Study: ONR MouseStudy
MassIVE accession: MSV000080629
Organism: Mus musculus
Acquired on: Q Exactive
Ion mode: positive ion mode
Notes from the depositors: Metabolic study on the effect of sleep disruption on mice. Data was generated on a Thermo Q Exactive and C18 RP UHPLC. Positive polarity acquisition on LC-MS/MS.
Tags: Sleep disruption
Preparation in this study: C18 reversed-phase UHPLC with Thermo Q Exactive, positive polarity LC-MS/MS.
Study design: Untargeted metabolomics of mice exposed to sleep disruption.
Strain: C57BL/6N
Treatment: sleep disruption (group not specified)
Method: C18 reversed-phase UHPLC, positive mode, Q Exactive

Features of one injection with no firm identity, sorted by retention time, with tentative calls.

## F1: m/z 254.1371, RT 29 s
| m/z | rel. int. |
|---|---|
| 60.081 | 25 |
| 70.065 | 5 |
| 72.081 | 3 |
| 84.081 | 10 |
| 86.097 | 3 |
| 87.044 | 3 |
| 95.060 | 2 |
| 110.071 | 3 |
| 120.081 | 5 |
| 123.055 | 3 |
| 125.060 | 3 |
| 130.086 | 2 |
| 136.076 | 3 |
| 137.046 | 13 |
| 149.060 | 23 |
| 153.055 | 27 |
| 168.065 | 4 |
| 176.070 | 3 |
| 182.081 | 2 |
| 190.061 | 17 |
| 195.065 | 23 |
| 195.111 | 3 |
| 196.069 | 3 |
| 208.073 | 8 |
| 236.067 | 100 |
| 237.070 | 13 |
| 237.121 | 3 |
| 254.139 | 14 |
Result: Tentative composition C13H20NO4+. The call may need more than this one scan.

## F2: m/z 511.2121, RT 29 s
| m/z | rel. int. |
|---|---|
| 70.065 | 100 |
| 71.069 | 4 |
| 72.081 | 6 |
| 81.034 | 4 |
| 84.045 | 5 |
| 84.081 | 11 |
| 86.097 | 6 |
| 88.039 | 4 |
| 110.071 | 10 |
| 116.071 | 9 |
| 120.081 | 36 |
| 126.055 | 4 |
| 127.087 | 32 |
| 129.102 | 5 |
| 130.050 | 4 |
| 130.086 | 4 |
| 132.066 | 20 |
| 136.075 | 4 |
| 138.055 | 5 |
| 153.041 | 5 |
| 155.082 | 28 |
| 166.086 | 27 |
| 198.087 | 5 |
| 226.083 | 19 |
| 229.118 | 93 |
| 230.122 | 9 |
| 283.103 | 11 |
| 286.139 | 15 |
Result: Low-mass fragments fit 132.066 C5H10NO3+, 120.081 C8H10N+, 116.071 C5H10NO2+, 86.097 C5H12N+, 84.081 C5H10N+, 72.081 C4H10N+, 70.065 C4H8N+. Often a marker: 120.081 (phenylalanine immonium), 70.065 (proline immonium); isomers are possible.

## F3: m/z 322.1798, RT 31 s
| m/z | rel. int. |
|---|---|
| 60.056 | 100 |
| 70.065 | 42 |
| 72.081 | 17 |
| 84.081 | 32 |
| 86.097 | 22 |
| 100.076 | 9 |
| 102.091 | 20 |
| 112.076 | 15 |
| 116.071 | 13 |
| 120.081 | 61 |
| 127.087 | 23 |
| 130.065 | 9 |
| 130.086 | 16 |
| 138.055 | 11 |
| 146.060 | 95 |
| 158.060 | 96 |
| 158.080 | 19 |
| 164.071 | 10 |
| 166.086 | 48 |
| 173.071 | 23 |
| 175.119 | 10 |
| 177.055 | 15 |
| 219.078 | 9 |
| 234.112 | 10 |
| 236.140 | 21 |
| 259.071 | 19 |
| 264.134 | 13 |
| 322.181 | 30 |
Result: Formula candidates: C21H24NO2+ (score 0.79, explains 73%); C13H28N3O4S+ (score 0.12, explains 93%). If right, neutral C21H23NO2, [M+H]+. Under C21H24NO2+: peaks explained: 166.086 C9H12NO2+, 164.071 C9H10NO2+, 158.060 C10H8NO+, 146.060 C9H8NO+, 138.055 C7H8NO2+, 130.086 C6H12NO2+, 130.065 C9H8N+, 120.081 C8H10N+, 116.071 C5H10NO2+, 112.076 C6H10NO+, 102.091 C5H12NO+, 100.076 C5H10NO+, 86.097 C5H12N+, 84.081 C5H10N+, 72.081 C4H10N+, 70.065 C4H8N+.

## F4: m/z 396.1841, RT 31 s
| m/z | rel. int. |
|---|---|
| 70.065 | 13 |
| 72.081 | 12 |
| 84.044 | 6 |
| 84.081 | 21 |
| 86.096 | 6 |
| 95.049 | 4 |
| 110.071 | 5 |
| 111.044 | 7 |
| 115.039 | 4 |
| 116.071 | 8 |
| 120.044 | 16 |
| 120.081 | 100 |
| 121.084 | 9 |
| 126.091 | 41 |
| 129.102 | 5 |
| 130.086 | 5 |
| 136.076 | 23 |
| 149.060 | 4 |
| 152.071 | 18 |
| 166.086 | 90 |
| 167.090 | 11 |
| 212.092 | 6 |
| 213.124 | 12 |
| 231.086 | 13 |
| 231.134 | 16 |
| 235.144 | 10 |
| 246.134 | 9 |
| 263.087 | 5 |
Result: Tentative composition C16H30NO10+. This scan alone may not settle the call. (p = 0.64).
Assigned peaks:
m/z 246.134 C11H20NO5+
m/z 231.086 C10H15O6+
m/z 212.092 C10H14NO4+
m/z 166.086 C9H12NO2+
m/z 152.071 C8H10NO2+
m/z 136.076 C8H10NO+
m/z 130.086 C6H12NO2+
m/z 126.091 C7H12NO+
m/z 120.081 C8H10N+
m/z 120.044 C7H6NO+
m/z 116.071 C5H10NO2+
m/z 115.039 C5H7O3+
m/z 111.044 C6H7O2+
m/z 86.096 C5H12N+
m/z 84.081 C5H10N+
m/z 84.044 C4H6NO+
m/z 72.081 C4H10N+
m/z 70.065 C4H8N+

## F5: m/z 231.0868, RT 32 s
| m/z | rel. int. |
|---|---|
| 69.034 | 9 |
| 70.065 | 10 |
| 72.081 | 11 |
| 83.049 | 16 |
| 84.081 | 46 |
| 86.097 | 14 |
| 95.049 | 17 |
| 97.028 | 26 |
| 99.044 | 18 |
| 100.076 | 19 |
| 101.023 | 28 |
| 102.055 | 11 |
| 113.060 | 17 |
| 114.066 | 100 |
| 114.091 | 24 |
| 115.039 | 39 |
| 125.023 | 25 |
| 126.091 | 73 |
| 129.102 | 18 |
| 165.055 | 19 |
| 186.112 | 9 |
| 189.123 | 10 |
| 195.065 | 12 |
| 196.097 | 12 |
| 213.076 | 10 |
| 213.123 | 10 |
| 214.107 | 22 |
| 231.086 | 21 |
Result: Precursor loses H2O to 213.076, 2 H2O to 195.065, C5H8O4 to 99.044. Low-mass fragments fit 115.039 C5H7O3+, 102.055 C4H8NO2+, 101.023 C4H5O3+, 84.081 C5H10N+, 72.081 C4H10N+, 70.065 C4H8N+, 69.034 C4H5O+. Often a marker: 84.081 (lysine or pipecolate immonium); isomers are possible.

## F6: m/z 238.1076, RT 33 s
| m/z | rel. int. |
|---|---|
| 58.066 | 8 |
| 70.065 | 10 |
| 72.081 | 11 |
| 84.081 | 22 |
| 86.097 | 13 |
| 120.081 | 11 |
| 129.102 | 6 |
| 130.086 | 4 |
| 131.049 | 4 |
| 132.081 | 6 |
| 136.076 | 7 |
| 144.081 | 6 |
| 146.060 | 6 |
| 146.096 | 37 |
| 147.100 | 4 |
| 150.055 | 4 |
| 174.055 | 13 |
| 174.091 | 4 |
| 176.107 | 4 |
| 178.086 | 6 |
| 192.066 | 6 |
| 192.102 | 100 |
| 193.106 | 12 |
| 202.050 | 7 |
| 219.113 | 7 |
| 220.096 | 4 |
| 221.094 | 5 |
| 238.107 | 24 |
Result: [M+H]+ of C12H15NO4; a weak lead is 1-carboxyethylphenylalanine, CC(NC(Cc1ccccc1)C(=O)O)C(=O)O or something close to it. (p = 0.56).
Candidates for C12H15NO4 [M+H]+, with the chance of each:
1-carboxyethylphenylalanine, CC(NC(Cc1ccccc1)C(=O)O)C(=O)O, p=0.46
none of these, p=0.54
Assigned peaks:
m/z 238.107 C12H16NO4+ (precursor)
m/z 220.096 C12H14NO3+ loss of H2O
m/z 192.102 C11H14NO2+ loss of CH2O2
m/z 192.066 C10H10NO3+ loss of C2H6O
m/z 178.086 C10H12NO2+ loss of C2H4O2
m/z 176.107 C11H14NO+ loss of CH2O3
m/z 174.091 C11H12NO+ loss of CH2O2 + H2O
m/z 174.055 C10H8NO2+ loss of C2H8O2
m/z 150.055 C8H8NO2+ loss of C4H8O2
m/z 146.096 C10H12N+ loss of C2H4O4
m/z 146.060 C9H8NO+ loss of C3H8O3
m/z 144.081 C10H10N+ loss of C2H6O4
m/z 136.076 C8H10NO+
m/z 132.081 C9H10N+
m/z 131.049 C9H7O+
m/z 130.086 C6H12NO2+
m/z 120.081 C8H10N+
m/z 86.097 C5H12N+
m/z 84.081 C5H10N+
m/z 72.081 C4H10N+
m/z 70.065 C4H8N+
m/z 58.066 C3H8N+

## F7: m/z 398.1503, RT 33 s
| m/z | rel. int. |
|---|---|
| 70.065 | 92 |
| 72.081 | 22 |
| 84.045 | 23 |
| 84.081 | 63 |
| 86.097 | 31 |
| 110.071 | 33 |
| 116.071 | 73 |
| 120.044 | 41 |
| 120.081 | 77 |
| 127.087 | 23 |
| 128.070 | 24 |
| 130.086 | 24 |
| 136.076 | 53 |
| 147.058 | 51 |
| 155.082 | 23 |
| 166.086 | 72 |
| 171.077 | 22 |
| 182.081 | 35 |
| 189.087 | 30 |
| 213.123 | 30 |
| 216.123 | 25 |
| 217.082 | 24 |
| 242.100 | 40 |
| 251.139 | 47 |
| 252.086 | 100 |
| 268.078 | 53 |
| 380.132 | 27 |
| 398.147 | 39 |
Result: Low-mass fragments fit 120.081 C8H10N+, 116.071 C5H10NO2+, 86.097 C5H12N+, 84.081 C5H10N+, 84.045 C4H6NO+, 72.081 C4H10N+, 70.065 C4H8N+. Often a marker: 120.081 (phenylalanine immonium), 86.097 (leucine or isoleucine immonium), 84.081 (lysine or pipecolate immonium); isomers are possible.

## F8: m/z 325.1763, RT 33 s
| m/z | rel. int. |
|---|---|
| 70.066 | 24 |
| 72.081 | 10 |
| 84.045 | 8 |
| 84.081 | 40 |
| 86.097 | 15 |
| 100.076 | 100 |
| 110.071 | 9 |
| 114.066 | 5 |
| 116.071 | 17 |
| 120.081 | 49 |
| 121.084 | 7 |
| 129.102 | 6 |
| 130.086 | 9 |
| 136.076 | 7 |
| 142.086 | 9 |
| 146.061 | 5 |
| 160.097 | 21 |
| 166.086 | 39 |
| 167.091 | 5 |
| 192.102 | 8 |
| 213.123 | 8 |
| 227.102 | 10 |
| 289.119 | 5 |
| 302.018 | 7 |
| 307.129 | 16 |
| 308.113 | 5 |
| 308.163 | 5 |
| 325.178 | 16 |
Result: Tentative composition C16H25N2O5+. The call may need more than this one scan. (p = 0.70).
Assigned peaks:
m/z 325.178 C16H25N2O5+ (precursor)
m/z 227.102 C10H15N2O4+ loss of C6H10O
m/z 213.123 C10H17N2O3+
m/z 192.102 C11H14NO2+
m/z 166.086 C9H12NO2+
m/z 160.097 C7H14NO3+
m/z 146.061 C9H8NO+
m/z 142.086 C7H12NO2+
m/z 136.076 C8H10NO+
m/z 130.086 C6H12NO2+
m/z 129.102 C6H13N2O+
m/z 120.081 C8H10N+
m/z 116.071 C5H10NO2+
m/z 100.076 C5H10NO+
m/z 86.097 C5H12N+
m/z 84.081 C5H10N+
m/z 84.045 C4H6NO+
m/z 72.081 C4H10N+
m/z 70.066 C4H8N+

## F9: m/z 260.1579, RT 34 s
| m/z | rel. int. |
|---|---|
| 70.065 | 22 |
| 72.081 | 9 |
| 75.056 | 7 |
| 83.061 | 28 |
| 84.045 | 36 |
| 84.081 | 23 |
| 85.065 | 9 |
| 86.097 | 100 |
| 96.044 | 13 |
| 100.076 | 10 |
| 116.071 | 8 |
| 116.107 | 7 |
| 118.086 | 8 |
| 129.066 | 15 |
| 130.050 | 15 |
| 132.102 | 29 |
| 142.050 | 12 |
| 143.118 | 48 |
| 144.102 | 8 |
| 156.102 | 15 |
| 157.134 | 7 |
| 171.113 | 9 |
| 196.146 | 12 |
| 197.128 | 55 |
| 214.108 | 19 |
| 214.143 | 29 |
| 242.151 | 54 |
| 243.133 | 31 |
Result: Low-mass fragments fit 118.086 C5H12NO2+, 86.097 C5H12N+, 75.056 C2H7N2O+, 72.081 C4H10N+. Often a marker: 86.097 (leucine or isoleucine immonium); isomers are possible.

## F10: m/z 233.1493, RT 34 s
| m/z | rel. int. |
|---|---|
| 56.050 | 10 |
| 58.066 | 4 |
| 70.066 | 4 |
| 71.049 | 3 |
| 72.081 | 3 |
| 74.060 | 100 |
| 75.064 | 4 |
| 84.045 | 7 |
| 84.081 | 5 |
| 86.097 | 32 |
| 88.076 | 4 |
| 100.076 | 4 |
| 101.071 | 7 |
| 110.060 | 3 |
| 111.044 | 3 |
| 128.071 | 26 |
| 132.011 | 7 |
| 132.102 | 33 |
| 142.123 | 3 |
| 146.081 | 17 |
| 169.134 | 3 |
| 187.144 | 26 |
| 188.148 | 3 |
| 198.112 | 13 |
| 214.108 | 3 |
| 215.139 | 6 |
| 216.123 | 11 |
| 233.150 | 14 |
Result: C10H21N2O4+; most likely C10H20N2O4 as [M+H]+. No structure assigned. (p = 0.94).
Candidates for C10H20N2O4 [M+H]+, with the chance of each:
Threonylleucine, CC(C)CC(NC(=O)C(N)C(C)O)C(=O)O, p=0.30
Thr-Ile, CCC(C)C(NC(=O)C(N)C(C)O)C(=O)O, p=0.10
none of these, p=0.60
Assigned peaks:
m/z 233.150 C10H21N2O4+ (precursor)
m/z 216.123 C10H18NO4+ loss of NH3
m/z 215.139 C10H19N2O3+ loss of H2O
m/z 198.112 C10H16NO3+ loss of H2O + NH3
m/z 187.144 C9H19N2O2+ loss of CH2O2
m/z 146.081 C6H12NO3+ loss of C4H9NO
m/z 132.102 C6H14NO2+
m/z 128.071 C6H10NO2+
m/z 101.071 C4H9N2O+
m/z 100.076 C5H10NO+
m/z 88.076 C4H10NO+
m/z 86.097 C5H12N+
m/z 84.081 C5H10N+
m/z 84.045 C4H6NO+
m/z 74.060 C3H8NO+
m/z 70.066 C4H8N+
m/z 58.066 C3H8N+
m/z 56.050 C3H6N+

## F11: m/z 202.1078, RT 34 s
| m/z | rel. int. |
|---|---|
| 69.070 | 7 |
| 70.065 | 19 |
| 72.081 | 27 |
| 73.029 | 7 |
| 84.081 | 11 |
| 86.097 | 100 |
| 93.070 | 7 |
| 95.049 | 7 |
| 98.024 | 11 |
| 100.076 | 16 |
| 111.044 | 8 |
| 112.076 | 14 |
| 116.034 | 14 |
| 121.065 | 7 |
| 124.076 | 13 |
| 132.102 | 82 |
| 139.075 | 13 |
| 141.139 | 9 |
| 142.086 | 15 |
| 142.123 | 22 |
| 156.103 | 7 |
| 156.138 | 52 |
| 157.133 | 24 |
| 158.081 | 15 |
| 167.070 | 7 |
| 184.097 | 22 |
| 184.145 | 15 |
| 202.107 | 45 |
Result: C9H16NO4+; most likely C9H15NO4 as [M+H]+. No structure assigned. (p = 0.74).
Assigned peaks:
m/z 202.107 C9H16NO4+ (precursor)
m/z 184.097 C9H14NO3+ loss of H2O
m/z 167.070 C9H11O3+ loss of H2O + NH3
m/z 158.081 C7H12NO3+ loss of C2H4O
m/z 156.103 C8H14NO2+ loss of CH2O2
m/z 142.086 C7H12NO2+ loss of C2H4O2
m/z 139.075 C8H11O2+ loss of CH5NO2
m/z 132.102 C6H14NO2+ loss of C3H2O2
m/z 124.076 C7H10NO+ loss of C2H6O3
m/z 121.065 C8H9O+ loss of CH7NO3
m/z 116.034 C4H6NO3+ loss of C5H10O
m/z 112.076 C6H10NO+ loss of C3H6O3
m/z 111.044 C6H7O2+ loss of C3H9NO2
m/z 100.076 C5H10NO+
m/z 98.024 C4H4NO2+
m/z 95.049 C6H7O+
m/z 93.070 C7H9+
m/z 86.097 C5H12N+
m/z 84.081 C5H10N+
m/z 73.029 C3H5O2+
m/z 72.081 C4H10N+
m/z 70.065 C4H8N+
m/z 69.070 C5H9+

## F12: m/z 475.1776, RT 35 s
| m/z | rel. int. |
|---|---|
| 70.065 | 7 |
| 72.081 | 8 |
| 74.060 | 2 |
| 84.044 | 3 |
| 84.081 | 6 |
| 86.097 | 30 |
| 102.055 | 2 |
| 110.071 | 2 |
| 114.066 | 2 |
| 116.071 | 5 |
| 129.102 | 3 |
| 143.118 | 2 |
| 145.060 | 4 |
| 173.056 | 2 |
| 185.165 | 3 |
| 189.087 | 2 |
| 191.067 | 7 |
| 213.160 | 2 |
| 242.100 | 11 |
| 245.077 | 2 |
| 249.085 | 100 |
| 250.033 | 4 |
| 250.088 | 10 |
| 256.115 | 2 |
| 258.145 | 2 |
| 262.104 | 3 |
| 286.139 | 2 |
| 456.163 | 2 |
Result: Low-mass fragments fit 86.097 C5H12N+, 84.081 C5H10N+, 72.081 C4H10N+, 70.065 C4H8N+. Often a marker: 86.097 (leucine or isoleucine immonium); isomers are possible.

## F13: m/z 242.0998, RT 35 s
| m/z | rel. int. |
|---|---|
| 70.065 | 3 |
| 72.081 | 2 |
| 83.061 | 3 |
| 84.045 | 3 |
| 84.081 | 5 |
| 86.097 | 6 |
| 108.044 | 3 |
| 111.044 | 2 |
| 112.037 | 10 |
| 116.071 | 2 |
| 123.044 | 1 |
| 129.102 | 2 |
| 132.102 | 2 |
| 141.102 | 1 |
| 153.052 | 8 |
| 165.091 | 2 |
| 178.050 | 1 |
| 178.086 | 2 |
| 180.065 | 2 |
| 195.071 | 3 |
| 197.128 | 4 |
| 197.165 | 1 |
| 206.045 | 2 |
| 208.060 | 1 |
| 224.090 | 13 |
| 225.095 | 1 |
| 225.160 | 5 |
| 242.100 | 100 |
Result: Tentatively pantothenic acid, CC(C)(CO)C(O)C(=O)NCCC(=O)O (C9H17NO5, [M+Na]+). (p = 0.56).
Candidates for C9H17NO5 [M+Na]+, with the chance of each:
pantothenic acid, CC(C)(CO)C(O)C(=O)NCCC(=O)O, p=0.56
none of these, p=0.44
Assigned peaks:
m/z 242.100 C9H17NNaO5+ (precursor)
m/z 224.090 C9H15NNaO4+ loss of H2O
m/z 153.052 C6H10NaO3+ loss of C3H7NO2
m/z 132.102 C6H14NO2+
m/z 123.044 C7H7O2+
m/z 116.071 C5H10NO2+
m/z 112.037 C3H7NNaO2+
m/z 111.044 C6H7O2+
m/z 108.044 C6H6NO+
m/z 86.097 C5H12N+
m/z 84.081 C5H10N+
m/z 84.045 C4H6NO+
m/z 72.081 C4H10N+
m/z 70.065 C4H8N+

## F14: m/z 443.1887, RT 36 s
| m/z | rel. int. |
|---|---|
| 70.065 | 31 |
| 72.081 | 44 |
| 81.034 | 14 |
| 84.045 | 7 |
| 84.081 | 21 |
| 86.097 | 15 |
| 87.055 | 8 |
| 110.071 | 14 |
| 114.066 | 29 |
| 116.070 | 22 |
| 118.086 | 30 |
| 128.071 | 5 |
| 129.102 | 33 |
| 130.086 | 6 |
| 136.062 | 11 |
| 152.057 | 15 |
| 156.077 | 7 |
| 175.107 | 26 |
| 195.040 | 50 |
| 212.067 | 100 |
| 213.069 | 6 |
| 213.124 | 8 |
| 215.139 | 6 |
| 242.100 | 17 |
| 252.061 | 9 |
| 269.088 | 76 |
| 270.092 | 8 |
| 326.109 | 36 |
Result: C17H27N6O8+; most likely C17H26N6O8 as [M+H]+. No structure assigned. (p = 0.88).
Assigned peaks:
m/z 326.109 C12H16N5O6+
m/z 269.088 C10H13N4O5+
m/z 252.061 C10H10N3O5+
m/z 215.139 C10H19N2O3+
m/z 213.124 C10H17N2O3+
m/z 212.067 C8H10N3O4+
m/z 195.040 C8H7N2O4+
m/z 175.107 C7H15N2O3+
m/z 156.077 C6H10N3O2+
m/z 152.057 C5H6N5O+
m/z 136.062 C5H6N5+
m/z 130.086 C6H12NO2+
m/z 129.102 C6H13N2O+
m/z 128.071 C6H10NO2+
m/z 118.086 C5H12NO2+
m/z 116.070 C5H10NO2+
m/z 114.066 C4H8N3O+
m/z 110.071 C5H8N3+
m/z 87.055 C3H7N2O+
m/z 86.097 C5H12N+
m/z 84.081 C5H10N+
m/z 84.045 C4H6NO+
m/z 81.034 C5H5O+
m/z 72.081 C4H10N+
m/z 70.065 C4H8N+

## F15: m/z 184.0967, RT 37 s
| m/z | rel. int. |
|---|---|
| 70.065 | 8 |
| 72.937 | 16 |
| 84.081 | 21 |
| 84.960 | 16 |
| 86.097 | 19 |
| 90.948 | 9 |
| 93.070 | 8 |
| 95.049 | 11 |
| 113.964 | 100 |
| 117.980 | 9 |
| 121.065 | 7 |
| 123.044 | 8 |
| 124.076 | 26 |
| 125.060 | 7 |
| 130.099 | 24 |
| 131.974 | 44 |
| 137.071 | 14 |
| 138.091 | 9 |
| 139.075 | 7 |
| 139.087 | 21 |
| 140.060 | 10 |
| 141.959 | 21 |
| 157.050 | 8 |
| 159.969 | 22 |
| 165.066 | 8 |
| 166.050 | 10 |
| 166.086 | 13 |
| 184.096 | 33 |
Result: Ion formula C9H14NO3+; adduct and structure open. Much of the strong signal is not assigned to this ion.

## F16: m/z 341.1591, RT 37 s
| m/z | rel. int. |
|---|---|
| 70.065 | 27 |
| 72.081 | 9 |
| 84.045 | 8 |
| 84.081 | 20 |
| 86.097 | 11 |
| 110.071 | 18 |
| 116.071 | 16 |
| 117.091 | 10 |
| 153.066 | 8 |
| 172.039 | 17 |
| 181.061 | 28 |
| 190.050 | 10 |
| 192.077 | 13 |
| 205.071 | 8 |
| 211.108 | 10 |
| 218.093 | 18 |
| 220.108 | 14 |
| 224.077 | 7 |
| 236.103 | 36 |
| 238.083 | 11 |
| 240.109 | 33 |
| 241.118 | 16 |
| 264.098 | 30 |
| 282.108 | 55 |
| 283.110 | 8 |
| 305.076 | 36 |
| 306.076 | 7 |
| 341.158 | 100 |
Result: Low-mass fragments fit 116.071 C5H10NO2+, 86.097 C5H12N+, 84.081 C5H10N+, 84.045 C4H6NO+, 72.081 C4H10N+, 70.065 C4H8N+. Often a marker: 86.097 (leucine or isoleucine immonium), 84.081 (lysine or pipecolate immonium), 70.065 (proline immonium); isomers are possible.

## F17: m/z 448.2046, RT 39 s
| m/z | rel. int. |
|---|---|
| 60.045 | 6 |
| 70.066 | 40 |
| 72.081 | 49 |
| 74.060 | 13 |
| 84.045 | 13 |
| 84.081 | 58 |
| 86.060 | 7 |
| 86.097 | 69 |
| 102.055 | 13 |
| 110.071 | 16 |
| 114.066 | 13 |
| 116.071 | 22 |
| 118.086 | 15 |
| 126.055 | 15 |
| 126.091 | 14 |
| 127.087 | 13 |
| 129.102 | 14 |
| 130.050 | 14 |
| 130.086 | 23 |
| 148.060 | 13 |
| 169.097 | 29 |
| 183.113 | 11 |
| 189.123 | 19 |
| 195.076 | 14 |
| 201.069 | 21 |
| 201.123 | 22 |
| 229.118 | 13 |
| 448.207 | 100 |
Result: Low-mass fragments fit 130.050 C5H8NO3+, 118.086 C5H12NO2+, 116.071 C5H10NO2+, 102.055 C4H8NO2+, 86.097 C5H12N+, 86.060 C4H8NO+, 84.081 C5H10N+, 84.045 C4H6NO+, 74.060 C3H8NO+, 72.081 C4H10N+, 70.066 C4H8N+, 60.045 C2H6NO+. Often a marker: 86.097 (leucine or isoleucine immonium), 84.081 (lysine or pipecolate immonium), 84.045 (glutamate or glutamine fragment); isomers are possible.

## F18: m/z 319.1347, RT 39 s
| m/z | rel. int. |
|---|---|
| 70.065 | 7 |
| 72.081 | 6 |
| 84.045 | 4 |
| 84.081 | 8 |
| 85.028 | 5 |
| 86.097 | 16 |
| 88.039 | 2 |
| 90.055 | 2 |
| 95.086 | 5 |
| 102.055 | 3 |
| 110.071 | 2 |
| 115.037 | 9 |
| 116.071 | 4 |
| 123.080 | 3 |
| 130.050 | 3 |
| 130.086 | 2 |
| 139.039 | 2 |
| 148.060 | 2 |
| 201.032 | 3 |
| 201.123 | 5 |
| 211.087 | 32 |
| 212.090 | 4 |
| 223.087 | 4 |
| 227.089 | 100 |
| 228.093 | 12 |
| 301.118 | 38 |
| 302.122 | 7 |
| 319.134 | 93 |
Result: Low-mass fragments fit 86.097 C5H12N+, 84.081 C5H10N+, 72.081 C4H10N+, 70.065 C4H8N+. Often a marker: 86.097 (leucine or isoleucine immonium); isomers are possible.

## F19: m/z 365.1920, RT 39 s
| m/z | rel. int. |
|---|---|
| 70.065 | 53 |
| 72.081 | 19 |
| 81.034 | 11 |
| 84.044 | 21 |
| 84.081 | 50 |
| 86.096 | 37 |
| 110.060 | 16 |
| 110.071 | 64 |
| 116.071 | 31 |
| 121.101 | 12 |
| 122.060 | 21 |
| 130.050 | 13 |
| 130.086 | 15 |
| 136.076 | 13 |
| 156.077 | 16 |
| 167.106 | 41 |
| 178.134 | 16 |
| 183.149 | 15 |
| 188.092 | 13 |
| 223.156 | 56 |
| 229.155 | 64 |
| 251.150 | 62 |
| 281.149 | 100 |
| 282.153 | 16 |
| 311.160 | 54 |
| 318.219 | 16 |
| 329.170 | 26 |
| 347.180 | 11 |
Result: C15H29N2O8+; most likely C15H28N2O8 as [M+H]+. No structure assigned. This scan alone may not settle the call. (p = 0.78).
Assigned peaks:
m/z 347.180 C15H27N2O7+ loss of H2O
m/z 329.170 C15H25N2O6+ loss of 2 H2O
m/z 311.160 C15H23N2O5+ loss of 3 H2O
m/z 281.149 C14H21N2O4+ loss of CH8O4
m/z 251.150 C11H23O6+
m/z 229.155 C11H21N2O3+
m/z 223.156 C13H21NO2+•
m/z 188.092 C8H14NO4+
m/z 183.149 C10H19N2O+
m/z 178.134 C12H18O+•
m/z 167.106 C10H15O2+
m/z 136.076 C8H10NO+
m/z 130.086 C6H12NO2+
m/z 130.050 C5H8NO3+
m/z 122.060 C7H8NO+
m/z 121.101 C9H13+
m/z 116.071 C5H10NO2+
m/z 110.060 C6H8NO+
m/z 86.096 C5H12N+
m/z 84.081 C5H10N+
m/z 84.044 C4H6NO+
m/z 81.034 C5H5O+
m/z 72.081 C4H10N+
m/z 70.065 C4H8N+
